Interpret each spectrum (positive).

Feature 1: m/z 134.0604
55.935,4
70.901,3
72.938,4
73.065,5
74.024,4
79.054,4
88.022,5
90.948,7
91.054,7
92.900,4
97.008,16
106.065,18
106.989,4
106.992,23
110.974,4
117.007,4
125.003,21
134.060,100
Tentative composition C8H8NO+. RT = 1.5 min

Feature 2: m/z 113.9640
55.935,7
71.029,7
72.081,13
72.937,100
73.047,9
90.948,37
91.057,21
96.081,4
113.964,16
Likely iron adduct ion: FeC2H4NO+. Confidence 0.97. RT = 1.8 min

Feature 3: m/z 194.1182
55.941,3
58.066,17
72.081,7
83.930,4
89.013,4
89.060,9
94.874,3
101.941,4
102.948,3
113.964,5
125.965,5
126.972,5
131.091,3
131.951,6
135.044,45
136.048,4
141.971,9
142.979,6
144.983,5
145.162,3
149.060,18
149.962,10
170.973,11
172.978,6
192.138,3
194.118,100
Tentative composition C11H16NO2+. Confidence 0.66. RT = 1.6 min.
Structure candidates for C11H16NO2 [M]+, most likely first: (3-carboxyphenyl)methyl-trimethylazanium, C[N+](C)(C)Cc1cccc(C(=O)O)c1: 0.47 | (4-carboxyphenyl)methyl-trimethylazanium, C[N+](C)(C)Cc1ccc(C(=O)O)cc1: 0.05 | not listed: 0.48
Assigned peaks: m/z 58.066 C3H8N+ | m/z 72.081 C4H10N+ | m/z 135.044 C8H7O2+ (C3H9N lost) | m/z 149.060 C9H9O2+ (C2H7N lost) | m/z 194.118 C11H16NO2+ precursor

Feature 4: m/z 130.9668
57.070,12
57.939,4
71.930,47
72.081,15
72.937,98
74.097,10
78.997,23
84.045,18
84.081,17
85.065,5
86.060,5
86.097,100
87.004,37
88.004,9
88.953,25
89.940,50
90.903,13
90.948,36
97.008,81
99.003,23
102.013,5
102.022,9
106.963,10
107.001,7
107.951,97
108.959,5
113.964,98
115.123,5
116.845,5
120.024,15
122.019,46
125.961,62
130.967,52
Likely iron adduct ion: FeC2H5NO2+. Confidence 0.97. RT = 1.4 min

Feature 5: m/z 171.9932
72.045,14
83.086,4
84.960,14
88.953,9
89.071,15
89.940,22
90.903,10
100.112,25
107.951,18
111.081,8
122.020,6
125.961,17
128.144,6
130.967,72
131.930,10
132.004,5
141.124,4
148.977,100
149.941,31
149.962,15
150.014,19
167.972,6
Likely inorganic or metal-containing ion. Confidence 0.80. RT = 1.7 min

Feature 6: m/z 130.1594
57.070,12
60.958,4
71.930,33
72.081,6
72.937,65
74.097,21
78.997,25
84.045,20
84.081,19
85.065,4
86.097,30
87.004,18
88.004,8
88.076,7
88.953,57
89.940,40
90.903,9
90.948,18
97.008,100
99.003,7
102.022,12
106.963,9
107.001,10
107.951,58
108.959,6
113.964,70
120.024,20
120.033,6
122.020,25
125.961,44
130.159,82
Tentative composition C8H20N+. A better scan would help confirm this. Some main peaks are unassigned, so the spectrum may be mixed. RT = 1.4 min

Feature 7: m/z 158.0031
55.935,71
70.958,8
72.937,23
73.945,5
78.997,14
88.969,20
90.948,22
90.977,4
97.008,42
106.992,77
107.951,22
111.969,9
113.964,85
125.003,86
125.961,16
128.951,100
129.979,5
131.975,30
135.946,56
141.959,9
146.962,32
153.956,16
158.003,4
Likely inorganic or metal-containing ion. A better scan would help confirm this. Confidence 0.78. RT = 1.6 min

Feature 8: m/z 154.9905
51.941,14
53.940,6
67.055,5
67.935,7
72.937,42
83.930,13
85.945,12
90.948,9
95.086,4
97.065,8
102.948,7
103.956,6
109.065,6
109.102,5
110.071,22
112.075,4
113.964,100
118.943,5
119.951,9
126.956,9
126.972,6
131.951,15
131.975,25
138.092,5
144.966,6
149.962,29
Likely inorganic or metal-containing ion. Confidence 0.80. RT = 1.7 min

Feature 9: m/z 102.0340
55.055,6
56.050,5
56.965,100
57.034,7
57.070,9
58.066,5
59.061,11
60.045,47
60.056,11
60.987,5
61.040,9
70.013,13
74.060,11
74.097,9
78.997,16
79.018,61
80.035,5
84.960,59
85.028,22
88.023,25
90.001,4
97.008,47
Unassigned. RT = 1.8 min

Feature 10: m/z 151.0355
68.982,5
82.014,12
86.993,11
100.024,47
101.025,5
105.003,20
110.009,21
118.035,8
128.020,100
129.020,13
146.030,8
Likely magnesium adduct ion: MgC5H7N2O2+. Confidence 0.79. RT = 1.4 min

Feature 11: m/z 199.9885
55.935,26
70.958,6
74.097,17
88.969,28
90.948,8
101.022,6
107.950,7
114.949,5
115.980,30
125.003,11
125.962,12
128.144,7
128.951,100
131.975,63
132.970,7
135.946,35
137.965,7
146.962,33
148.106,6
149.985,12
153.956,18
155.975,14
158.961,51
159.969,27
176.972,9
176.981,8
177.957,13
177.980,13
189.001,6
Likely inorganic or metal-containing ion. Confidence 0.80. RT = 1.8 min

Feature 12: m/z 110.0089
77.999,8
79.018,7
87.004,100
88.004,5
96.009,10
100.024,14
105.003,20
Likely magnesium adduct ion: MgC3H4NO2+. Confidence 0.94. RT = 1.7 min

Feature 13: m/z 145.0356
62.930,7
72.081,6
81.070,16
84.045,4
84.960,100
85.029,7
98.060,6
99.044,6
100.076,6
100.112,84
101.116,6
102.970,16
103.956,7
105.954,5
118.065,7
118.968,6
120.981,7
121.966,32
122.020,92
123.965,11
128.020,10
Small ions: 99.044 C5H7O2+, 85.029 C4H5O2+. RT = 1.6 min

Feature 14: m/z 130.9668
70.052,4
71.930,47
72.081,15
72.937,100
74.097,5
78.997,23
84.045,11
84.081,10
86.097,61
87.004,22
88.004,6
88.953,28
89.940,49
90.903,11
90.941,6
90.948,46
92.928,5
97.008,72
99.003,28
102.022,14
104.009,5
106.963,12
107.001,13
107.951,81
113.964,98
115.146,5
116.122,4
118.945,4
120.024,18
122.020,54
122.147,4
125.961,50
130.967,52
Likely iron adduct ion: FeC2H5NO2+. Confidence 0.97. RT = 1.7 min

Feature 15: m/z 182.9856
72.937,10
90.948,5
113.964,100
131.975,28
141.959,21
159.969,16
Likely inorganic or metal-containing ion. Confidence 0.80. RT = 1.5 min

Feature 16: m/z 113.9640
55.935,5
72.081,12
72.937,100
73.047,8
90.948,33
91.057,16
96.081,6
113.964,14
Likely iron adduct ion: FeC2H4NO+. Confidence 0.97. RT = 1.4 min
